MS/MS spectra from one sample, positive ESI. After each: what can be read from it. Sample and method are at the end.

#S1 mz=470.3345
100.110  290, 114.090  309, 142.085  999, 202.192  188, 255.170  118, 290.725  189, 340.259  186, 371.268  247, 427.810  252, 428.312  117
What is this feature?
Small ions: 100.110 C6H14N+. No formula scored well. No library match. Retention 7.1 min.

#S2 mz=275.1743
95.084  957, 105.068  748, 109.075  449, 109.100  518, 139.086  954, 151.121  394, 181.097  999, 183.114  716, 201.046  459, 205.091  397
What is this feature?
Ranked ion formulas (unconfirmed): C16H23N2O2+, score 0.52. Top candidate: [M+H]+ of C16H22N2O2. Assuming C16H23N2O2+: fragment formulas: 183.114 C14H15+, 181.097 C9H13N2O2+, 151.121 C9H15N2+, 139.086 C7H11N2O+, 109.100 C8H13+, 109.075 C6H9N2+, 105.068 C8H9+, 95.084 C7H11+. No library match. Retention 7.2 min.

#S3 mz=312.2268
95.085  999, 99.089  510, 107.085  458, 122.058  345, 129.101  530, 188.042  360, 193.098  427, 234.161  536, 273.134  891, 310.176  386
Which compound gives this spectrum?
Small ions: 99.089 C5H11N2+. No formula scored well. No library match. Retention 7.4 min.

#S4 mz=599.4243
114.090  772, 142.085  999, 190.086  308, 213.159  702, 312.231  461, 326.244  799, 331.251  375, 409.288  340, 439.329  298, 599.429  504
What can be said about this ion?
C33H55N6O4+; most likely C33H54N6O4 as [M+H]+. No structure assigned. Likely class: Carboxylic acids and derivatives. This scan alone may not settle the call. Retention 7.4 min.
Fragment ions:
- 599.429 = precursor
- 312.231 = C21H30NO+
- 213.159 = C11H21N2O2+
- 190.086 = C11H12NO2+
- 142.085 = C7H12NO2+
- 114.090 = C6H12NO+
Chance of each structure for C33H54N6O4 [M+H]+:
- 15% Rhabdopeptide 8, CNC(C(=O)NC(CC(C)C)C(=O)NC(C(=O)N(C)C(C(=O)NCCc1c[nH]c2ccccc12)C(C)C)C(C)C)C(C)C
- 4% Rhabdopeptide I, CNC(C(=O)NC(C(=O)N(C)C(C(=O)N(C)C(C(=O)NCCc1c[nH]c2ccccc12)C(C)C)C(C)C)C(C)C)C(C)C
- 81% other

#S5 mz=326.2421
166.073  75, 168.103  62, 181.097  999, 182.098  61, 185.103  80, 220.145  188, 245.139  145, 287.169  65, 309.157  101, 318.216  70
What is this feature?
Ranked ion formulas (unconfirmed): C17H32N3O3+, score 0.15. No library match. Retention 7.4 min.

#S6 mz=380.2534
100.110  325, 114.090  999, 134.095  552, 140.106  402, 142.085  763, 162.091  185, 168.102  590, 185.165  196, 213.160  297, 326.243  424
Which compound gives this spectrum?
Small ions: 100.110 C6H14N+. Ranked ion formulas (unconfirmed): C18H39NO5P+, score 0.31; C25H34NO2+, score 0.14. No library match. Retention 7.5 min.

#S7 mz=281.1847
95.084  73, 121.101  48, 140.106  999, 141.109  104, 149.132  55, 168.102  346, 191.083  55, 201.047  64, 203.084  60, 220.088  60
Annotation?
Best ion formula, uncertain: C15H25N2O3+. Retention 7.6 min.
Fragment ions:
- 149.132 = C11H17+
- 140.106 = C8H14NO+
- 121.101 = C9H13+
- 95.084 = C7H11+

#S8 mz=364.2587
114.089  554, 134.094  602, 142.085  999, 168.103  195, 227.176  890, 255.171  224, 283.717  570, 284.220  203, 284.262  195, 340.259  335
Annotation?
Ranked ion formulas (unconfirmed): C20H34N3O3+, score 0.34; C18H39NO4P+, score 0.10. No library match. Retention 7.8 min.

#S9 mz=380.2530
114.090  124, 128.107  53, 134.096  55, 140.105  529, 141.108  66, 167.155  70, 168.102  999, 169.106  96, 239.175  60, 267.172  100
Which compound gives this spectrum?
Best ion formula, uncertain: C20H34N3O4+. Retention 7.8 min.
Fragment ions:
- 267.172 = C19H23O+
- 168.102 = C9H14NO2+
- 167.155 = C10H19N2+
- 140.105 = C8H14NO+
- 134.096 = C9H12N+
- 128.107 = C7H14NO+
- 114.090 = C6H12NO+

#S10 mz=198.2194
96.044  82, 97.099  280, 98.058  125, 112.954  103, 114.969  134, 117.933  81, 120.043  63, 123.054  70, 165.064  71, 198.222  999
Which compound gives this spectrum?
Best ion formula, uncertain: C13H28N+. This scan alone may not settle the call. Retention 8.2 min.

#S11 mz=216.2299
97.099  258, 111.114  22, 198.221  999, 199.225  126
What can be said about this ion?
A weak lead: SPB 13:0;O, C13H29NO, [M+H]+. Retention 8.2 min.
Fragment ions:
- 198.221 = C13H28N+ loss of H2O
- 97.099 = C7H13+

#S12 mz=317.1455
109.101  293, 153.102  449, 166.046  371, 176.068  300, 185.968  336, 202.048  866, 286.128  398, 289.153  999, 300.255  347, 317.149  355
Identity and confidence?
Small ions: 109.101 C8H13+. No formula scored well. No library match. Retention 8.2 min.

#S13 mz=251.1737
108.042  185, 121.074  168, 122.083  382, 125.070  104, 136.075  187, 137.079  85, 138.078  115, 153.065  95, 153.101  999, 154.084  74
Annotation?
C14H23N2O2+; most likely C14H22N2O2 as [M+H]+. No structure assigned. Retention 8.2 min.
Fragment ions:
- 154.084 = C8H12NO2+ loss of C6H11N
- 153.101 = C8H13N2O+ loss of C6H10O
- 153.065 = C7H9N2O2+ loss of C7H14
- 136.075 = C8H10NO+
- 125.070 = C6H9N2O+
- 121.074 = C7H9N2+
- 108.042 = C6H6NO+

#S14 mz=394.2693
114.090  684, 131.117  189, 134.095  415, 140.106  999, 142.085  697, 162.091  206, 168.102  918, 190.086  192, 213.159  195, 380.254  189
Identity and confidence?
Best ion formula, uncertain: C21H36N3O4+. Retention 8.5 min.
Fragment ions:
- 380.254 = C20H34N3O4+ loss of CH2
- 190.086 = C11H12NO2+
- 168.102 = C9H14NO2+
- 162.091 = C10H12NO+
- 142.085 = C7H12NO2+
- 140.106 = C8H14NO+
- 134.095 = C9H12N+
- 131.117 = C6H15N2O+
- 114.090 = C6H12NO+

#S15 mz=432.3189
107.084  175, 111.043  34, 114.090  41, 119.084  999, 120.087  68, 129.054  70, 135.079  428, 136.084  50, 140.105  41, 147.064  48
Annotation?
Ranked ion formulas (unconfirmed): C25H42N3O3+, score 0.12. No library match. Retention 8.7 min.

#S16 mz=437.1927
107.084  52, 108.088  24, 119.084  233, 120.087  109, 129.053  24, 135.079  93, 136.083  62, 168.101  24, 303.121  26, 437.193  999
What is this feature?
[M+Na]+ of C24H30O6; a weak lead is Dimethyldibenzylidene sorbitol, Cc1ccc(C2OC3COC(c4ccc(C)c(C)c4)OC3C(C(O)CO)O2)cc1C or something close to it. This scan alone may not settle the call. Retention 8.8 min.
Fragment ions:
- 437.193 = precursor
- 303.121 = C17H19O5+
- 135.079 = C9H11O+
- 129.053 = C6H9O3+
- 119.084 = C9H11+
Chance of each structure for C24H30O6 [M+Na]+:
- 16% Dimethyldibenzylidene sorbitol, Cc1ccc(C2OC3COC(c4ccc(C)c(C)c4)OC3C(C(O)CO)O2)cc1C
- 15% CCc1ccc(C2OC3COC(c4ccc(CC)cc4)OC3C(C(O)CO)O2)cc1
- 3% Cc1cc(C)cc(C2OC3COC(c4cc(C)cc(C)c4)OC3C(C(O)CO)O2)c1
- 66% other

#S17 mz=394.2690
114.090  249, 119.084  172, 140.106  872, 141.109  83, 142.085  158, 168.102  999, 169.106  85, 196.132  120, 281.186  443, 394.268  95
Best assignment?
Best ion formula, uncertain: C21H36N3O4+. Retention 8.8 min.
Fragment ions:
- 394.268 = precursor
- 196.132 = C11H18NO2+
- 168.102 = C9H14NO2+
- 142.085 = C7H12NO2+
- 140.106 = C8H14NO+
- 119.084 = C9H11+
- 114.090 = C6H12NO+

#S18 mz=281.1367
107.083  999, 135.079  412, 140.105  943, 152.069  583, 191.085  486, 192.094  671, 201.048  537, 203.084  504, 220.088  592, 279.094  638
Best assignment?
Best ion formula, uncertain: C15H21O5+. This scan alone may not settle the call. Some main peaks are unassigned, so the spectrum may be mixed. Retention 8.9 min.

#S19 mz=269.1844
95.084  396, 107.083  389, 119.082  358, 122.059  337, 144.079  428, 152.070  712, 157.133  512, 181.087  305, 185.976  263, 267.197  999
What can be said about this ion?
No formula scored well. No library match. Retention 8.9 min.

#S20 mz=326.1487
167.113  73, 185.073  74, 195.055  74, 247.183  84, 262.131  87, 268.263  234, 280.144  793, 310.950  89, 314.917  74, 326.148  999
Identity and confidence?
C18H20N3O3+; most likely C18H19N3O3 as [M+H]+. No structure assigned. This scan alone may not settle the call. Retention 8.9 min.
Fragment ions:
- 326.148 = precursor
- 280.144 = C17H18N3O+ loss of CH2O2
- 262.131 = C17H16N3+ loss of CH2O2 + H2O
- 195.055 = C12H7N2O+
Chance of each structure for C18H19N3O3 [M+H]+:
- 10% CCC(C)C(NC(=O)c1cc2c(cn1)[nH]c1ccccc12)C(=O)O
- 9% CCC(C)C(NC(=O)c1nccc2c1[nH]c1ccccc12)C(=O)O (in silico)
- 4% CC(C)CC(NC(=O)c1cc2c(cn1)[nH]c1ccccc12)C(=O)O
- 77% other

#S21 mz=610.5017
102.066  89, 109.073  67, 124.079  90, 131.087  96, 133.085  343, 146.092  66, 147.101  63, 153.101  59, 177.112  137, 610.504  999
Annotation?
Best ion formula, uncertain: C36H68NO6+. Retention 9.1 min.
Fragment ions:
- 610.504 = precursor
- 147.101 = C7H15O3+

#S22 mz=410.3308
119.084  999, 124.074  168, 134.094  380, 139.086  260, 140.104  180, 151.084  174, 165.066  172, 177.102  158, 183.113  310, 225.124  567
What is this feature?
No formula scored well. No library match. Retention 9.1 min.

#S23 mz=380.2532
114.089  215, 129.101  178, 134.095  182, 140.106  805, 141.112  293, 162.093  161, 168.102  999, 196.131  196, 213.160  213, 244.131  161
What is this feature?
Ranked ion formulas (unconfirmed): C20H34N3O4+, score 0.24. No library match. Retention 9.1 min.

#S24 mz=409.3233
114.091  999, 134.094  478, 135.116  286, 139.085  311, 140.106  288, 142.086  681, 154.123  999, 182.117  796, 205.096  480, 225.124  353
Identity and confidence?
Small ions: 154.123 C9H16NO+. No formula scored well. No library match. Retention 9.2 min.

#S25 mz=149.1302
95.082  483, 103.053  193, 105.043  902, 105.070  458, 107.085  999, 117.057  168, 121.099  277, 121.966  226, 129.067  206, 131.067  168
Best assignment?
Best ion formula, uncertain: C11H17+. Another ion of the same compound would help confirm this. Some main peaks are unassigned, so the spectrum may be mixed. Retention 9.3 min.

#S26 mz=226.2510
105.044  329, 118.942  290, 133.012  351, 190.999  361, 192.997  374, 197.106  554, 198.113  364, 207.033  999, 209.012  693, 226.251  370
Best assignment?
Best ion formula, uncertain: C15H32N+. This scan alone may not settle the call. Some main peaks are unassigned, so the spectrum may be mixed. Retention 9.4 min.

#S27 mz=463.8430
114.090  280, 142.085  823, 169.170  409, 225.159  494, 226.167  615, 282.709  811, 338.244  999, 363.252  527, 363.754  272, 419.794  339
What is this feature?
Small ions: 169.170 C10H21N2+. No formula scored well. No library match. Retention 9.5 min.

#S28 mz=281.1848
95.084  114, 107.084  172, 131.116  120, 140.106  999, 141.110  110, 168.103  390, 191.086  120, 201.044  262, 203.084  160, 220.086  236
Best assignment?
Best ion formula, uncertain: C15H25N2O3+. Retention 9.5 min.
Fragment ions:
- 140.106 = C8H14NO+
- 131.116 = C6H15N2O+
- 107.084 = C8H11+
- 95.084 = C7H11+
Chance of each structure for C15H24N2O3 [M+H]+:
- 14% Cc1c(C(C)C)c(=O)on1C(=O)N1CCCCCCC1
- 86% other

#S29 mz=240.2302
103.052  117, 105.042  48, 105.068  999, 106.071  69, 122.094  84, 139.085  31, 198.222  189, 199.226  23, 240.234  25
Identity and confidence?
Ranked ion formulas (unconfirmed): C15H30NO+, score 0.73. Assuming C15H30NO+: fragment formulas: 122.094 C8H12N+, 105.068 C8H9+. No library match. Retention 9.6 min.

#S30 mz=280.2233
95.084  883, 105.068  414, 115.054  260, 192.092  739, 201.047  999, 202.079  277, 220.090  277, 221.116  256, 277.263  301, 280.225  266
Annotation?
Ion formula C15H31NNaO2+; adduct and structure open. Another ion of the same compound would help confirm this. Some main peaks are unassigned, so the spectrum may be mixed. Retention 9.7 min.

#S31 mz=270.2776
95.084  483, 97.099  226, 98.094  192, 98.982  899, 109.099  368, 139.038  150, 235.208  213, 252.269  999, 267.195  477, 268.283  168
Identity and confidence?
Best ion formula, uncertain: C17H36NO+. Some main peaks are unassigned, so the spectrum may be mixed. Retention 9.8 min.

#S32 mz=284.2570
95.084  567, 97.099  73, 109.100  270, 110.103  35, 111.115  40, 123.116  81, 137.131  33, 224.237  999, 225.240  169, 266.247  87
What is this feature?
Best ion formula, uncertain: C17H34NO2+. This scan alone may not settle the call. Retention 10.1 min.
Fragment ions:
- 266.247 = C17H32NO+ loss of H2O
- 224.237 = C15H30N+ loss of C2H4O2
- 123.116 = C9H15+
- 109.100 = C8H13+
- 97.099 = C7H13+
- 95.084 = C7H11+

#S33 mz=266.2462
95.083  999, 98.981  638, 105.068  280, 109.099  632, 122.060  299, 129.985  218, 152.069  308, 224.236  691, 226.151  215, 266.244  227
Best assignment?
Ion formula C17H32NO+; adduct and structure open. This scan alone may not settle the call. Retention 10.1 min.
Fragment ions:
- 266.244 = precursor
- 224.236 = C15H30N+ loss of C2H2O
- 109.099 = C8H13+
- 105.068 = C8H9+
- 95.083 = C7H11+

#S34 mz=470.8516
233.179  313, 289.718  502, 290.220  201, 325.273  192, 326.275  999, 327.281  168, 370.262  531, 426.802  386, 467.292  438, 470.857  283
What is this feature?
No formula scored well. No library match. Retention 10.2 min.

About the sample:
Sample origin: Xenorhabdus
Mass spectrometer: impact
Preparation in this study: Bacterial culture extracts analysed by UPLC-HRMS on a Bruker impact QTOF instrument.
Study: Xenorhabdus Photorhabdus GoetheUni
Tags: Xenorhabdus, Photorhabus
